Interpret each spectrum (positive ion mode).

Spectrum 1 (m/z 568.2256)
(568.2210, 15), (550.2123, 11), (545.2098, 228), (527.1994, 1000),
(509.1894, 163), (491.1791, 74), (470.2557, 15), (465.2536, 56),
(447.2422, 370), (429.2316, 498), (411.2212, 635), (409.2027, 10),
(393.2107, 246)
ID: Candidate ion formulas, none certain: C34H35NO5P+ 0.13. Retention time: 6.5 min.

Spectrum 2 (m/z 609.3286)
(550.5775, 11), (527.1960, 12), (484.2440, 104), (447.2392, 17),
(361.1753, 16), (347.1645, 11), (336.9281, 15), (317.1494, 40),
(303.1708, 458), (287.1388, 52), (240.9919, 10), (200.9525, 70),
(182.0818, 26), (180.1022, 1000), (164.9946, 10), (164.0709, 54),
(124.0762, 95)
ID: Likely formula C33H44N4O7 ([M+H]+, ion C33H45N4O7+). Class: Tetrapyrroles and derivatives. Confidence 0.86. Retention time: 6.4 min.
Peak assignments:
484.2440 C26H34N3O6+
317.1494 C17H21N2O4+
303.1708 C17H23N2O3+
287.1388 C16H19N2O3+
180.1022 C10H14NO2+
164.0709 C9H10NO2+
124.0762 C7H10NO+
Structure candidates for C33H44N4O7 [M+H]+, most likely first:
0.30 CCC1=C(C)C(Cc2[nH]c(Cc3[nH]c(CC4NC(=O)C(C)=C4CCO)c(C)c3CCC(=O)O)c(CCC(=O)O)c2C)NC1=O
0.04 CC=C1C(=O)NC(Cc2[nH]c(Cc3[nH]c(=CC4NC(=O)C(C)C4CC)c(=CO)c3CCC(=O)O)c(CCC(=O)O)c2C)C1C
0.04 CCC1C(=O)NC(Cc2[nH]c(Cc3[nH]c(C=C4NC(=O)C(C)C4CC)c(C)c3CCC(=O)O)c(CCC(=O)O)c2C)C1=CO
0.62 something else

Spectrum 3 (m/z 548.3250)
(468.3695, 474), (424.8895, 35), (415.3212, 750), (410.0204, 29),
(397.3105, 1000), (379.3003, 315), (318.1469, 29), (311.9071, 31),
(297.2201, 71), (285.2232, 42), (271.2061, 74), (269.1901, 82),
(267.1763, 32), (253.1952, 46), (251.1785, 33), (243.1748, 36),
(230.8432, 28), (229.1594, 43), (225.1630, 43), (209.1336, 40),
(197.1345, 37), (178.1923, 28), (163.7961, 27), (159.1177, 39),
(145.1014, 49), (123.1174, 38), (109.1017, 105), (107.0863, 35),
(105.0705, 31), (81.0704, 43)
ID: The ion is C27H50NO8S+. Retention time: 6.6 min.

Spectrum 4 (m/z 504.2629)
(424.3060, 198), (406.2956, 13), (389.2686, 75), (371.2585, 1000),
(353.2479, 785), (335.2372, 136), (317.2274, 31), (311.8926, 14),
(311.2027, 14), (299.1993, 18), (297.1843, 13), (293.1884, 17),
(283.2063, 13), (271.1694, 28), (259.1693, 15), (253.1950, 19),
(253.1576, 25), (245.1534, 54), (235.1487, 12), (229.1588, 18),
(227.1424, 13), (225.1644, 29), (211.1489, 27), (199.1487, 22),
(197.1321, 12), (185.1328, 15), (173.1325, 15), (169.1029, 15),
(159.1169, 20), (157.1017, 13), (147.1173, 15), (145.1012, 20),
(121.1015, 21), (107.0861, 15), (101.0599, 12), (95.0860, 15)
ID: Likely formula C24H38O8S ([M+NH4]+, ion C24H42NO8S+). Retention time: 6.4 min.

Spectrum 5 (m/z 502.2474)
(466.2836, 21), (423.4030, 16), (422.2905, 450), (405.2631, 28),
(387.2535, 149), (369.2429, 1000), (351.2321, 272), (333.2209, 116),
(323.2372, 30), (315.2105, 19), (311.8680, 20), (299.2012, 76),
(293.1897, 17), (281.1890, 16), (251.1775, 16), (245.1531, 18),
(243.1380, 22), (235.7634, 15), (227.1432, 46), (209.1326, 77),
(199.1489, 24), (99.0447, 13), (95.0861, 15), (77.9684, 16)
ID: The ion is C24H40NO8S+. Retention time: 6.3 min.

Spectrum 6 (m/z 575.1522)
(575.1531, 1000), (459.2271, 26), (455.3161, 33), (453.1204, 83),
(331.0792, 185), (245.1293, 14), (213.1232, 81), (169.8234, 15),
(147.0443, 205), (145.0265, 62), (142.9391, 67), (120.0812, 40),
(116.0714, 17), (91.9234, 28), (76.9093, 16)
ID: Small ions: 120.0812 C8H10N+, 116.0714 C5H10NO2+. Possible markers: 120.0812 (phenylalanine immonium). Retention time: 6.5 min.

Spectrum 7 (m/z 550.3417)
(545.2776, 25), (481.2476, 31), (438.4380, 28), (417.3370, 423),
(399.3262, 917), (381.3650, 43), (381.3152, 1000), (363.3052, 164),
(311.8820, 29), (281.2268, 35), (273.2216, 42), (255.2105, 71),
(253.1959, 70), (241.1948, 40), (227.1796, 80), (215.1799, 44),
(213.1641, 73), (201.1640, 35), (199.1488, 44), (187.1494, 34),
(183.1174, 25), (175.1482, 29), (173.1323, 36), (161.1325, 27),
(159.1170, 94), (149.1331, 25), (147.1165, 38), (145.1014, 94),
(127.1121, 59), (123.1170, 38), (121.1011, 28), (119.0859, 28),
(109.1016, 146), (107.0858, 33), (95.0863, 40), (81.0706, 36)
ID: Likely formula C27H48O8S ([M+NH4]+, ion C27H52NO8S+). Retention time: 6.7 min.

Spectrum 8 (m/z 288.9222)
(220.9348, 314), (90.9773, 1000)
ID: Likely inorganic or metal-containing ion. This scan alone may not settle the call. Confidence 0.78. Retention time: 6.7 min.

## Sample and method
Mass spectrometer: Q Exactive
Method: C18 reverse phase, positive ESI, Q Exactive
Run type: blank
Title: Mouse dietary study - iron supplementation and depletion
Keywords: Dietary study, iron, metals
